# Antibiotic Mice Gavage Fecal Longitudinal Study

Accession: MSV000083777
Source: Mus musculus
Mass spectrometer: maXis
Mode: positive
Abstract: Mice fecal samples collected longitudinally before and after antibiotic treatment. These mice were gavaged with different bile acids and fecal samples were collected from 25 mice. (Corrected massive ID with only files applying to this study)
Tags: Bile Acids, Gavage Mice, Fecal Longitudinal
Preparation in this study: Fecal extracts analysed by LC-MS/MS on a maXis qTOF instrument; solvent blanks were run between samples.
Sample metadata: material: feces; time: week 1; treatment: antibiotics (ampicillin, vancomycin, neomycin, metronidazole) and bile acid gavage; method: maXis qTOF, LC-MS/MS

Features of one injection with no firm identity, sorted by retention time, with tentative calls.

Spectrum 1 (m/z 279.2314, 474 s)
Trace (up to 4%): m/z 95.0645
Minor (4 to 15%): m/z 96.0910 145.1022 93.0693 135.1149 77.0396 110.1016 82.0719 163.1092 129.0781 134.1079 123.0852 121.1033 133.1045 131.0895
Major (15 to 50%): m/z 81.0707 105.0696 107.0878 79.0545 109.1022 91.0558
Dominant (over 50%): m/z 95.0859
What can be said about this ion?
The ion is C18H31O2+. This scan alone may not settle the call.
Peak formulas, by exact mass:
- 105.0696 C8H9+ (C10H22O2 lost)
- 95.0859 C7H11+ (C11H20O2 lost)
- 93.0693 C7H9+ (C11H22O2 lost)
- 81.0707 C6H9+ (C12H22O2 lost)
- 79.0545 C6H7+

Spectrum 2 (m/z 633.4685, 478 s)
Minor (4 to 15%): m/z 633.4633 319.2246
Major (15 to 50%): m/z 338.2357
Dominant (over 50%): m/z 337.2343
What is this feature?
Ion C36H66NaO7+, likely [M+Na]+ of C36H66O7; structure open.
Structure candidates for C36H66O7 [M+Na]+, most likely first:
- CCCCCC=CCC(O)C(O)CCCCCCCC(=O)OC(CCCCCCCC(=O)O)C(O)CC=CCCCCC (in silico) 0.06
- CCCCCC=CCC(O)C(O)CCCCCCCC(=O)OC(CC=CCCCCC)C(O)CCCCCCCC(=O)O (in silico) 0.03
- CCCCCCC(O)CC=CCCCCCCC(O)C(=O)OC(CCCCCCC=CCC(O)CCCCCC)C(=O)O (in silico) 0.03
- none of these 0.88
Peak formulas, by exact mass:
- 337.2343 C18H34NaO4+

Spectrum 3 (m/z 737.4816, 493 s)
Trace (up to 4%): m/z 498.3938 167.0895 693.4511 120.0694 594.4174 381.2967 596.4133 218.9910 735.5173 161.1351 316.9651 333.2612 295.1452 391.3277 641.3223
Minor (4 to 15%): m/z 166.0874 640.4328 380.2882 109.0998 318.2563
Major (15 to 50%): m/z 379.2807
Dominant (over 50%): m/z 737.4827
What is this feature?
Ion C40H66N4NaO7+, likely [M+Na]+ of C40H66N4O7; structure open. Class: Polypeptides. This ion alone may not settle the call.
Peak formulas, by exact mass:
- 737.4827 C40H66N4NaO7+ (precursor)
- 693.4511 C38H62N4NaO6+ (C2H4O lost)
- 640.4328 C37H58N3O6+ (C3H8NNaO lost)
- 594.4174 C37H56NO5+ (C3H10N3NaO2 lost)
- 318.2563 C21H34O2+•

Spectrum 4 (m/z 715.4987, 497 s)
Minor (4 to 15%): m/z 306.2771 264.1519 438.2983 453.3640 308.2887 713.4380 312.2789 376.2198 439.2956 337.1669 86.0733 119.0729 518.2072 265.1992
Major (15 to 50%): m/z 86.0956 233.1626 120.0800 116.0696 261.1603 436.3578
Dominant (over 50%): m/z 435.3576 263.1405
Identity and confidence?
Tentative composition C40H67N4O7+.
Peak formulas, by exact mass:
- 453.3640 C21H49N4O6+
- 439.2956 C27H39N2O3+
- 436.3578 C30H46NO+
- 435.3576 C26H47N2O3+
- 264.1519 C19H20O+•
- 263.1405 C17H17N3+•
- 261.1603 C15H21N2O2+
- 120.0800 C8H10N+
- 116.0696 C5H10NO2+
- 86.0956 C5H12N+

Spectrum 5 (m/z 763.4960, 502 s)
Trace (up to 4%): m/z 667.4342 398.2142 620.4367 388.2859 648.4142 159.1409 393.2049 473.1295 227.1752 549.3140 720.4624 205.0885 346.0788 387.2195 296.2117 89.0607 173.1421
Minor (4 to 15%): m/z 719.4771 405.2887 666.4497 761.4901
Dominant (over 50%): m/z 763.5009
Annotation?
Ion C42H68N4NaO7+, likely [M+Na]+ of C42H68N4O7; structure open. This ion alone may not settle the call.
Peak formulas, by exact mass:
- 763.5009 C42H68N4NaO7+ (precursor)
- 667.4342 C39H59N2O7+ (C3H9N2Na lost)
- 620.4367 C36H59N3NaO4+ (C6H9NO3 lost)
- 549.3140 C30H44N3NaO5+•
- 388.2859 C24H38NO3+
- 296.2117 C19H26N3+
- 205.0885 C15H11N+•

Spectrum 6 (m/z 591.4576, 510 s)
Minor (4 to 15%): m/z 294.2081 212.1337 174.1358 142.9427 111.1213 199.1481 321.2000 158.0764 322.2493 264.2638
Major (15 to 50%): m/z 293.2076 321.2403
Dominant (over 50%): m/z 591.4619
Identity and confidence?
Tentative composition C34H64NaO6+. This scan alone may not settle the call.
Peak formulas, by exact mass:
- 591.4619 C34H64NaO6+ (precursor)
- 293.2076 C16H30NaO3+
- 199.1481 C15H19+

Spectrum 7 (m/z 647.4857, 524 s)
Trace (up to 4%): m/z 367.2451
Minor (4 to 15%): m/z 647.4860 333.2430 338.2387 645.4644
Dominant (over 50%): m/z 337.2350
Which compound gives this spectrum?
Tentative composition C37H68NaO7+. This ion alone may not settle the call.
Peak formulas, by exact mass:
- 647.4860 C37H68NaO7+ (precursor)
- 333.2430 C21H33O3+

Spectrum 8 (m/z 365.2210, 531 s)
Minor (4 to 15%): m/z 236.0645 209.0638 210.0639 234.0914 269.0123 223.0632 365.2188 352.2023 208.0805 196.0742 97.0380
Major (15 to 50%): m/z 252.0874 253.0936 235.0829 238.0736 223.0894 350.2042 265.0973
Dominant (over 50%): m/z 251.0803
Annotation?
Ion C23H29N2O2+, likely [M+H]+ of C23H28N2O2; structure open. Class: Anthracenes. This scan alone may not settle the call.
Peak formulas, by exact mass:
- 365.2188 C23H29N2O2+ (precursor)
- 265.0973 C16H13N2O2+ (C7H16 lost)
- 252.0874 C15H12N2O2+•
- 251.0803 C15H11N2O2+ (C8H18 lost)
- 238.0736 C14H10N2O2+•
- 234.0914 C16H12NO+ (C7H17NO lost)
- 196.0742 C13H10NO+ (C10H19NO lost)

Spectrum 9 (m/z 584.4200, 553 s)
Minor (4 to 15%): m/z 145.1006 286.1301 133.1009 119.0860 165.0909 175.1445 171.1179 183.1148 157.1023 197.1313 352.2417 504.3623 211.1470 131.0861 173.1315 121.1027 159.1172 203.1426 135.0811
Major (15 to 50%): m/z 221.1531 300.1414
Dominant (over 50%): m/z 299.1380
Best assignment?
Fragments with one fitting formula: 159.1172 C12H15+, 145.1006 C11H13+, 135.0811 C9H11O+, 133.1009 C10H13+, 131.0861 C10H11+, 119.0860 C9H11+. No formula scored well. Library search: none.

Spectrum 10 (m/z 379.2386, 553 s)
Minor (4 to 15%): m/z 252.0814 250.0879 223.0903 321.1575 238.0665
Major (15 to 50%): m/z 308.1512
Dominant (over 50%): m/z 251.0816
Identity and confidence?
[M+H]+ of C24H30N2O2; best candidate, uncertain: 1,4-bis(pentylamino)anthracene-9,10-dione, CCCCCNc1ccc(NCCCCC)c2c1C(=O)c1ccccc1C2=O. Class: Anthracenes.
Structure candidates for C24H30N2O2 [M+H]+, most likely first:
- 1,4-bis(pentylamino)anthracene-9,10-dione, CCCCCNc1ccc(NCCCCC)c2c1C(=O)c1ccccc1C2=O 0.51
- 1,4-bis(3-methylbutylamino)anthracene-9,10-dione, CC(C)CCNc1ccc(NCCC(C)C)c2c1C(=O)c1ccccc1C2=O 0.10
- none of these 0.39
Peak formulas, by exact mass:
- 321.1575 C20H21N2O2+ (C4H10 lost)
- 308.1512 C19H20N2O2+•
- 251.0816 C15H11N2O2+ (C9H20 lost)

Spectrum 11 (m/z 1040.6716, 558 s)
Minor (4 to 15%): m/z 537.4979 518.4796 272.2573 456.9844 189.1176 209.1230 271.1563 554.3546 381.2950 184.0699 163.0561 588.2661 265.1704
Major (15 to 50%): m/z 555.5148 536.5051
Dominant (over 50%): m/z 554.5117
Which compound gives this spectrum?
Tentative composition C52H98NO19+. Some main peaks are unassigned, so the spectrum may be mixed.

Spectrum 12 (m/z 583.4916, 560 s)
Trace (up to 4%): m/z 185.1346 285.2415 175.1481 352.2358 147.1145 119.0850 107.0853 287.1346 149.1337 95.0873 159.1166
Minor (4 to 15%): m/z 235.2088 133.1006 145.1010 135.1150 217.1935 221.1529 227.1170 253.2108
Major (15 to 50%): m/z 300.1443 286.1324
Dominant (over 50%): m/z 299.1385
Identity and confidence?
Tentative composition C35H67O6+. This ion alone may not settle the call. Some main peaks are unassigned, so the spectrum may be mixed.

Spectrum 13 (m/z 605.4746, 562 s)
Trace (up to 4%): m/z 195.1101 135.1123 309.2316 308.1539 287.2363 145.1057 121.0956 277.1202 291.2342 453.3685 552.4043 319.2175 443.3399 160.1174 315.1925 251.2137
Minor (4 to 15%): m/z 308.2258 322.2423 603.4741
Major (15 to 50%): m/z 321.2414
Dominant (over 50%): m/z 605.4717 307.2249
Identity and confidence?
Tentative composition C35H66NaO6+. This scan alone may not settle the call.
Peak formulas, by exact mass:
- 605.4717 C35H66NaO6+ (precursor)
- 287.2363 C20H31O+

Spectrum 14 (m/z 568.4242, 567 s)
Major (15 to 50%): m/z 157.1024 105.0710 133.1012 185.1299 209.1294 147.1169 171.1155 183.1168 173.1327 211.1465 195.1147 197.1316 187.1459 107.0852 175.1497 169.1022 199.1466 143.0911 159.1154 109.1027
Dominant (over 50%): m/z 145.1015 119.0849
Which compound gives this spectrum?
Fragments with one fitting formula: 173.1327 C13H17+, 147.1169 C11H15+, 145.1015 C11H13+, 133.1012 C10H13+, 119.0849 C9H11+, 107.0852 C8H11+. No formula scored well. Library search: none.

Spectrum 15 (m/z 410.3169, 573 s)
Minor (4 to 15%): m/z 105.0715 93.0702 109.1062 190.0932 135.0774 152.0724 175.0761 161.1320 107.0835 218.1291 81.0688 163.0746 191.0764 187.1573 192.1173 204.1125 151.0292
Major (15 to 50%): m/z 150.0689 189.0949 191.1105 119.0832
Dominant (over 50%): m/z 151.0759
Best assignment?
Fragments with one fitting formula: 161.1320 C12H17+, 151.0759 C9H11O2+, 93.0702 C7H9+. No formula scored well. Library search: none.
